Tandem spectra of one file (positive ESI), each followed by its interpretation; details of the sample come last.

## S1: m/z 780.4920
{"peaks": [[105.070, 47, "C8H9+"], [120.081, 999, "C8H10N+"], [174.128, 365, "C12H16N+"], [188.143, 303, "C13H18N+"], [234.112, 81, "C13H16NO3+"], [234.149, 74, "C14H20NO2+"], [242.213, 78, "C14H28NO2+"], [252.143, 110, "C10H22NO6+"], [288.160, 106, "C17H22NO3+"], [319.202, 285, "C18H27N2O3+"], [347.196, 74, "C19H27N2O4+"], [373.250, 148, "C22H33N2O3+"], [386.268, 72, "C24H36NO3+"], [389.280, 200, "C23H37N2O3+"], [401.243, 110, "C23H33N2O4+"], [485.333, 41, "C24H45N4O6+"], [498.382, 44], [516.391, 80], [588.401, 61, "C33H54N3O6+"], [616.399, 75], [735.468, 271, "C42H63N4O7+ loss of CH3NO"], [763.464, 45, "C43H63N4O8+ loss of NH3"]]}
Annotation?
Likely formula C43H62N4O8 ([M+NH4]+, ion C43H66N5O8+). RT 442 s.

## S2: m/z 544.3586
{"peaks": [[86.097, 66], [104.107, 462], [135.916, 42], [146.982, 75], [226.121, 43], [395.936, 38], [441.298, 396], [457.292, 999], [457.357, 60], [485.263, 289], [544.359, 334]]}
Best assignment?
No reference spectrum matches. No confident formula. By mass alone: 104.107 C5H14NO+, 86.097 C5H12N+. Possible markers: 104.107 (choline). RT 301 s.

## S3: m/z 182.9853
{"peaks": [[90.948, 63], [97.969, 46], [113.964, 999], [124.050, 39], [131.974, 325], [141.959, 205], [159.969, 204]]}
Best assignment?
Reads as inorganic or metal-containing ion. RT 275 s.

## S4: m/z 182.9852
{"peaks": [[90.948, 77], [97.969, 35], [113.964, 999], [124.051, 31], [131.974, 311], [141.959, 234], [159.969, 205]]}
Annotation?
Reads as inorganic or metal-containing ion. RT 280 s.

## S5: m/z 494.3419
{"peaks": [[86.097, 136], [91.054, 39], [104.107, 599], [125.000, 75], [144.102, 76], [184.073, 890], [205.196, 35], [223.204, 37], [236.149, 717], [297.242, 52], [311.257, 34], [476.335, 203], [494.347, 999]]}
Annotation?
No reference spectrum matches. No confident formula. By mass alone: 144.102 C7H14NO2+, 104.107 C5H14NO+, 86.097 C5H12N+. Possible markers: 104.107 (choline). RT 274 s.

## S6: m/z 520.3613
{"peaks": [[417.297, 191, "C24H42NaO4+"], [433.292, 999, "C24H42NaO5+ loss of C4H9NO"], [461.286, 40, "C25H42NaO6+ loss of C3H9N"], [520.361, 427, "C28H51NNaO6+ precursor"]]}
Annotation?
Ion formula probably C28H51NNaO6+. This scan alone may not settle the call. RT 302 s.

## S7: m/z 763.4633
{"peaks": [[86.096, 95, "C5H12N+"], [105.070, 48, "C8H9+"], [120.081, 999, "C8H10N+"], [130.065, 31], [174.127, 204, "C12H16N+"], [188.143, 376, "C13H18N+"], [224.199, 34], [234.113, 50, "C13H16NO3+"], [234.149, 67, "C14H20NO2+"], [242.211, 73, "C14H28NO2+"], [319.202, 276, "C18H27N2O3+"], [347.197, 47, "C19H27N2O4+"], [373.249, 54, "C22H33N2O3+"], [389.278, 155], [401.242, 32], [415.256, 38], [457.341, 48, "C28H45N2O3+"], [485.336, 84, "C29H45N2O4+"], [588.401, 38], [735.470, 248, "C42H63N4O7+ loss of CO"]]}
Identity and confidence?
Likely formula C43H62N4O8 ([M+H]+, ion C43H63N4O8+). Class: Peptidomimetics. RT 440 s.

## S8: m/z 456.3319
{"peaks": [[81.070, 131, "C6H9+"], [83.085, 59, "C6H11+"], [85.028, 999, "C4H5O2+"], [87.044, 139, "C4H7O2+"], [93.070, 45, "C7H9+"], [95.085, 79, "C7H11+"], [103.039, 74, "C4H7O3+"], [107.086, 60, "C8H11+"], [109.101, 102, "C8H13+"], [123.117, 76, "C9H15+"], [130.090, 48], [133.100, 55, "C10H13+"], [141.055, 477, "C7H9O3+"], [161.132, 60, "C12H17+"], [186.156, 43], [245.227, 149, "C18H29+"], [263.237, 121, "C18H31O+"], [266.249, 45, "C17H32NO+"], [337.273, 451, "C21H37O3+"], [421.295, 437, "C25H41O5+ loss of H2O + NH3"], [431.078, 47]]}
What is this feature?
Ion formula probably C25H46NO6+. RT 401 s.

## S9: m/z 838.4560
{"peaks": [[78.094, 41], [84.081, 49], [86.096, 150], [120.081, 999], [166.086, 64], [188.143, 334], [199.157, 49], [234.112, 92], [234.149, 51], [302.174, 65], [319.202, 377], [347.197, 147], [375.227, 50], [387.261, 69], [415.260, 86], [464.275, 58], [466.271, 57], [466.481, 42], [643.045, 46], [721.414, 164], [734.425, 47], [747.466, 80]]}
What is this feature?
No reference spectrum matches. No confident formula. By mass alone: 120.081 C8H10N+, 86.096 C5H12N+. Possible markers: 120.081 (phenylalanine immonium), 86.096 (leucine or isoleucine immonium). RT 422 s.

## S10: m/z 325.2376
{"peaks": [[79.054, 297, "C6H7+"], [81.070, 391, "C6H9+"], [93.070, 513, "C7H9+"], [95.086, 329, "C7H11+"], [107.086, 406, "C8H11+"], [109.101, 154, "C8H13+"], [121.101, 424, "C9H13+"], [123.117, 167, "C9H15+"], [131.085, 336, "C10H11+"], [133.101, 212, "C10H13+"], [135.081, 165, "C9H11O+"], [135.117, 595, "C10H15+"], [145.101, 219, "C11H13+"], [147.117, 160, "C11H15+"], [149.096, 194, "C10H13O+"], [149.133, 419, "C11H17+"], [159.117, 231, "C12H15+"], [173.133, 225, "C13H17+"], [191.180, 303, "C14H23+"], [205.195, 197, "C15H25+"], [215.180, 955, "C16H23+"], [233.190, 999, "C16H25O+ loss of C3H8O3"]]}
What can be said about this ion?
Likely the lipid MG 16:3 (C19H32O4, [M+H]+). RT 265 s.

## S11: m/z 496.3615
{"peaks": [[393.298, 260, "C22H42NaO4+"], [409.292, 999, "C22H42NaO5+ loss of C4H9NO"], [496.361, 497, "C26H51NNaO6+ precursor"]]}
What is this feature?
Ion formula probably C26H51NNaO6+. This scan alone may not settle the call. RT 309 s.

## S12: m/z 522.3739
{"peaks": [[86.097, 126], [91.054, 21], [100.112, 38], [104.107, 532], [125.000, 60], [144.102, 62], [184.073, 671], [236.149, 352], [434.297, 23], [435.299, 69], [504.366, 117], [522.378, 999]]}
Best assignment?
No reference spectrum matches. No confident formula. By mass alone: 144.102 C7H14NO2+, 104.107 C5H14NO+, 100.112 C6H14N+, 86.097 C5H12N+. Possible markers: 104.107 (choline). RT 301 s.

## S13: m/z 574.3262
{"peaks": [[81.070, 124, "C6H9+"], [83.086, 60, "C6H11+"], [85.101, 98, "C6H13+"], [95.086, 125, "C7H11+"], [97.101, 54, "C7H13+"], [109.101, 109, "C8H13+"], [123.117, 50, "C9H15+"], [137.132, 40, "C10H17+"], [239.237, 263, "C16H31O+"], [257.247, 47, "C16H33O2+"], [313.273, 999, "C19H37O3+"], [331.285, 98, "C19H39O4+"]]}
What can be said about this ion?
A weak lead: SQMG 16:0, C25H48O11S, [M+NH4]+. RT 290 s.

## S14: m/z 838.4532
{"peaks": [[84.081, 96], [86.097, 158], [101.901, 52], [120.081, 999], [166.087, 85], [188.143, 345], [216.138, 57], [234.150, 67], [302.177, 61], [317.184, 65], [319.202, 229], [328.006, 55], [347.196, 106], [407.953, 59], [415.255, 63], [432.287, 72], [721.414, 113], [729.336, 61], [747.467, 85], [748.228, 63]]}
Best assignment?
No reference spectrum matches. No confident formula. By mass alone: 120.081 C8H10N+, 86.097 C5H12N+, 84.081 C5H10N+. Possible markers: 120.081 (phenylalanine immonium), 86.097 (leucine or isoleucine immonium). RT 422 s.

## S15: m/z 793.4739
{"peaks": [[86.097, 245, "C5H12N+"], [98.097, 49, "C6H12N+"], [105.070, 46, "C8H9+"], [118.065, 208, "C8H8N+"], [120.081, 999, "C8H10N+"], [146.060, 463, "C9H8NO+"], [154.159, 50, "C10H20N+"], [186.126, 59], [188.143, 287, "C13H18N+"], [212.128, 97, "C11H18NO3+"], [214.122, 87, "C14H16NO+"], [232.097, 135, "C13H14NO3+"], [256.227, 135, "C15H30NO2+"], [325.214, 93, "C17H29N2O4+"], [335.197, 112, "C18H27N2O4+"], [335.233, 68, "C19H31N2O3+"], [403.297, 190, "C24H39N2O3+"], [484.947, 56], [565.320, 47], [646.011, 54], [647.179, 49], [765.473, 58]]}
Annotation?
Likely formula C44H64N4O9 ([M+H]+, ion C44H65N4O9+). This scan alone may not settle the call. RT 419 s.

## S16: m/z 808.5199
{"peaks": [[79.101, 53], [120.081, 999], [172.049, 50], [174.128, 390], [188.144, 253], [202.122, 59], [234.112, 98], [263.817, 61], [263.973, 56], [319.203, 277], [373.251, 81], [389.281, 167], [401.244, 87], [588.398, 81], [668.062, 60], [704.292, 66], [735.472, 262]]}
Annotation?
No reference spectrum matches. No confident formula. By mass alone: 174.128 C12H16N+, 120.081 C8H10N+. Possible markers: 120.081 (phenylalanine immonium). RT 443 s.

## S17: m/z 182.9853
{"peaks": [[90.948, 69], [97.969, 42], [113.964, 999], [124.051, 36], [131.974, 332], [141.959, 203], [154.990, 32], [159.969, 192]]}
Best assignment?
Reads as inorganic or metal-containing ion. RT 292 s.

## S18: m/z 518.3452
{"peaks": [[415.282, 224, "C24H40NaO4+"], [431.277, 999, "C24H40NaO5+ loss of C4H9NO"], [459.269, 35], [518.345, 408, "C28H49NNaO6+ precursor"]]}
What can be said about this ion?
Ion formula probably C28H49NNaO6+. This scan alone may not settle the call. RT 287 s.

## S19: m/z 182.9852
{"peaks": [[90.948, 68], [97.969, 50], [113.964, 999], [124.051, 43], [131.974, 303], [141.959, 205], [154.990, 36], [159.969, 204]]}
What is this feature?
Reads as inorganic or metal-containing ion. RT 297 s.

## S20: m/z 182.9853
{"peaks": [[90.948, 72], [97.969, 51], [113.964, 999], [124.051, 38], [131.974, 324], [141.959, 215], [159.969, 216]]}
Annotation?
Reads as inorganic or metal-containing ion. RT 286 s.

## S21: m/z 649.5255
{"peaks": [[81.070, 638, "C6H9+"], [83.086, 502, "C6H11+"], [95.085, 799, "C7H11+"], [97.101, 805, "C7H13+"], [109.101, 566, "C8H13+"], [111.117, 440, "C8H15+"], [121.101, 139, "C9H13+"], [123.117, 299, "C9H15+"], [125.133, 198, "C9H17+"], [135.117, 128, "C10H15+"], [137.133, 172, "C10H17+"], [149.133, 84, "C11H17+"], [151.149, 66, "C11H19+"], [214.814, 60], [318.894, 57], [391.392, 91], [407.425, 95, "C28H55O+"], [415.429, 430], [423.025, 63], [433.440, 999], [451.453, 179, "C30H59O2+"], [640.641, 65]]}
Which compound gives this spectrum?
The ion is C36H73O9+. Class: Fatty Acyls. RT 392 s.

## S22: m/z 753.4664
{"peaks": [[93.070, 52, "C7H9+"], [105.070, 43, "C8H9+"], [107.086, 41, "C8H11+"], [109.101, 38], [119.085, 36], [119.121, 32], [133.101, 35], [145.101, 86, "C11H13+"], [157.101, 46, "C12H13+"], [159.117, 79, "C12H15+"], [171.117, 37], [187.058, 999, "C6H12NaO5+"], [236.149, 38], [254.736, 42], [589.402, 223, "C40H54NaO2+"], [596.433, 35], [753.470, 145, "C46H66NaO7+ precursor"]]}
Identity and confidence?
Likely formula C46H66O7 ([M+Na]+, ion C46H66NaO7+). Class: Prenol lipids. RT 416 s.
Ranked candidates for C46H66O7 [M+Na]+: Myxoxanthophyll, CC(C=CC=C(C)C=CC=C(C)C=CC(OC1OC(C)C(O)C(O)C1O)C(C)(C)O)=CC=CC=C(C)C=CC=C(C)C=CC1=C(C)CC(O)CC1(C)C (0.15); something else (0.85)

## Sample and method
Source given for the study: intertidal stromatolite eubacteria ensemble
Instrument: Q Exactive
Preparation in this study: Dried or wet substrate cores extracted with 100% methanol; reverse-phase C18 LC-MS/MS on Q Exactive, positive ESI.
Core depth: bottom
Setting: Middle of pool
Method: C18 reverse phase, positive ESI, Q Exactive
Material: stromatolite substrate core
Extract: methanol (100%)
Time: day 1
Study: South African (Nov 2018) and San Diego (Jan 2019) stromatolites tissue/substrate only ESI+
